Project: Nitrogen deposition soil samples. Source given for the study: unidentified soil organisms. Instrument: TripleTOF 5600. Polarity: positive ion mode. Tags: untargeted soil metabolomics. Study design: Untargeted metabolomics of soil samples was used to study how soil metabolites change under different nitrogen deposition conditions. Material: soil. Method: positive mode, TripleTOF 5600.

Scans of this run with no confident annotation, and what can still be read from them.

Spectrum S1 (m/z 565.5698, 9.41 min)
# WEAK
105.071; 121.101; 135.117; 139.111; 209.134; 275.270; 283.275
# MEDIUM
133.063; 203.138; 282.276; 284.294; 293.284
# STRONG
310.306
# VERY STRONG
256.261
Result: Ion formula C36H73N2O2+; adduct and structure open. A better scan would help confirm this.

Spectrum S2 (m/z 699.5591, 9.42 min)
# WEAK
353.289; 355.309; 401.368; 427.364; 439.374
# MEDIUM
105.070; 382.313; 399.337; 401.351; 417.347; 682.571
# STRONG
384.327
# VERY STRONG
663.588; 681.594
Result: Losses from the precursor: HCl to 663.588. Fragments with one fitting formula: 105.070 C8H9+. No confident formula. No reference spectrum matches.

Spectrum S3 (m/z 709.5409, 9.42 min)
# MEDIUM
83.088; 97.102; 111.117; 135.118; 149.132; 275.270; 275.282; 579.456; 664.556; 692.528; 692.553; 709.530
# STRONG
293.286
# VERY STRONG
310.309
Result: Fragments with one fitting formula: 135.118 C10H15+, 111.117 C8H15+, 97.102 C7H13+. No confident formula. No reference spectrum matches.

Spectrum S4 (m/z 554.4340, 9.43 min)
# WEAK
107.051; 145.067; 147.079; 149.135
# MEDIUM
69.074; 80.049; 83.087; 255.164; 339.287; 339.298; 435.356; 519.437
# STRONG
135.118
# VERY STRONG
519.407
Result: Fragments with one fitting formula: 135.118 C10H15+, 83.087 C6H11+. No confident formula. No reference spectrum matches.

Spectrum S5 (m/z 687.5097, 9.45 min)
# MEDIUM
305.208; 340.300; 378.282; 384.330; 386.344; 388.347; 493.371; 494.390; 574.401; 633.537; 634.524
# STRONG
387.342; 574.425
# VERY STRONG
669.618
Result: Likely formula C37H68N4O6 ([M+Na]+, ion C37H68N4NaO6+). This ion alone may not settle the call.
Peak assignments: 494.390 C26H53N3NaO4+ (C11H15NO2 lost); 384.330 C26H42NO+; 378.282 C19H40NO6+

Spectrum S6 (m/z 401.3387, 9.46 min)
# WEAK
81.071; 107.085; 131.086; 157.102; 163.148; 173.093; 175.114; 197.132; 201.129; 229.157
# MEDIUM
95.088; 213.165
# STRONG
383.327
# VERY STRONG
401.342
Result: Ion formula probably C27H45O2+. Likely class: Steroids and steroid derivatives.
Chance of each structure for C27H44O2 [M+H]+: alfacalcidol, C=C1C(=CC=C2CCCC3(C)C2CCC3C(C)CCCC(C)C)CC(O)CC1O: 21%; 7-Oxocholesterol, CC(C)CCCC(C)C1CCC2C3C(=O)C=C4CC(O)CCC4(C)C3CCC12C: 10%; CC(C)CCCC(C)C1CCC2C3C(=O)C=C4CCCC(O)C4(C)C3CCC12C: 5%; none of these: 64%
Peak assignments: 401.342 precursor; 229.157 C16H21O+ (C11H24O lost); 213.165 C16H21+ (C11H24O2 lost); 201.129 C14H17O+; 197.132 C15H17+; 163.148 C12H19+; 157.102 C12H13+; 131.086 C10H11+; 107.085 C8H11+; 81.071 C6H9+

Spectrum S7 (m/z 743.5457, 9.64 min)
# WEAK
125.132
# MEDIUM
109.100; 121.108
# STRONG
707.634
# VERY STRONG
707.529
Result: Losses from the precursor: 2 H2O to 707.529. Fragments with one fitting formula: 125.132 C9H17+. No confident formula. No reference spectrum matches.

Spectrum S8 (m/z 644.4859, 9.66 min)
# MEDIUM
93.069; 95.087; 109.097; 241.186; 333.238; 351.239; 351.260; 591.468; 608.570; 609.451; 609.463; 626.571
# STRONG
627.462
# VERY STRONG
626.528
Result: Losses from the precursor: NH3 to 627.462, H2O + NH3 to 609.451. Fragments with one fitting formula: 95.087 C7H11+. No confident formula. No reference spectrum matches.

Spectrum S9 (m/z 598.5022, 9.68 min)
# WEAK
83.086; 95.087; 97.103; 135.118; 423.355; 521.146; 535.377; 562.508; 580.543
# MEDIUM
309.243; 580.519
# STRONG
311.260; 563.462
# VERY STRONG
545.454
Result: Likely formula C35H64O6 ([M+NH4]+, ion C35H68NO6+).
Peak assignments: 545.454 C35H61O4+ (2 H2O + NH3 lost); 311.260 C19H35O3+; 309.243 C19H33O3+; 135.118 C10H15+; 95.087 C7H11+; 83.086 C6H11+

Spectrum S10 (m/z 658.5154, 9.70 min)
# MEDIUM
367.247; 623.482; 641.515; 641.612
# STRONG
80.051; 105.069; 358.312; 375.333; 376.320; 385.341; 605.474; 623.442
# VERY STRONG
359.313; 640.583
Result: Losses from the precursor: H2O + NH3 to 623.482. Fragments with one fitting formula: 80.051 C5H6N+. No confident formula. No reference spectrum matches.

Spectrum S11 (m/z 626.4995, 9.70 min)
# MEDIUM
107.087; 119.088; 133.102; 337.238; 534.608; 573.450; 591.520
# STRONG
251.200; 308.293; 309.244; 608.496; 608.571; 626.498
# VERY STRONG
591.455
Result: Ion formula probably C36H68NO7+.
Peak assignments: 626.498 precursor; 573.450 C36H61O5+ (2 H2O + NH3 lost); 337.238 C20H33O4+; 309.244 C19H33O3+; 308.293 C20H38NO+; 251.200 C16H27O2+; 133.102 C10H13+; 107.087 C8H11+

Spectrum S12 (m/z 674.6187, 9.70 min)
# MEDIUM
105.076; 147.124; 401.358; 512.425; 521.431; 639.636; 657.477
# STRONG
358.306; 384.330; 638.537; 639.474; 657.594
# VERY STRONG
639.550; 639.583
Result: Ion formula probably C42H80N3O3+. This ion alone may not settle the call.

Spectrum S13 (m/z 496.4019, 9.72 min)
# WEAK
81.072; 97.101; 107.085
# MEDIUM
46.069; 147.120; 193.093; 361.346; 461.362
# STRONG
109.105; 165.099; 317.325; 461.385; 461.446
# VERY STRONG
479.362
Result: Losses from the precursor: H2O + NH3 to 461.362. Fragments with one fitting formula: 97.101 C7H13+, 81.072 C6H9+. No confident formula. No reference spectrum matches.

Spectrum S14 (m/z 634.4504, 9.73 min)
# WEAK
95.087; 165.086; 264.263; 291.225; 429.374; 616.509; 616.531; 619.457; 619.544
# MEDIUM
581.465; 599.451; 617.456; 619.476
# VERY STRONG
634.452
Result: Fragments with one fitting formula: 95.087 C7H11+. No confident formula. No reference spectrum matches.

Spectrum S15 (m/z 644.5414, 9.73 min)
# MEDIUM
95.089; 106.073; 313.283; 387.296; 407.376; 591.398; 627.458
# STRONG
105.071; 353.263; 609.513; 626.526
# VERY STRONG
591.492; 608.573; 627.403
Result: Fragments with one fitting formula: 105.071 C8H9+. No confident formula. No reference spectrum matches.
